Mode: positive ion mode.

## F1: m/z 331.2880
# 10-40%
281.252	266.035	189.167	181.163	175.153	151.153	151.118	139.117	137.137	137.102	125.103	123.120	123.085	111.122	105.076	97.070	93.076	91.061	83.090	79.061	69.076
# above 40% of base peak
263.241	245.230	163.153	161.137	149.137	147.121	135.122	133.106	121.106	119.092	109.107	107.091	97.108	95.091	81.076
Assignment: Tentative composition C19H39O4+. A better scan would help confirm this. Some main peaks are unassigned, so the spectrum may be mixed. It comes off at 6.4 min.

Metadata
Organism: Mus musculus
Mass spectrometer: impact
Infection phase: post
Method: LC-MS C18 positive ESI, maXis Impact
Extract: 50% methanol
Health: Chagas disease (infected)
Latitude and longitude as deposited: 32.84 N, 117.26 W
Material: feces
Treatment: Trypanosoma cruzi infection (CL+Luc)
Time: day 64 post-infection
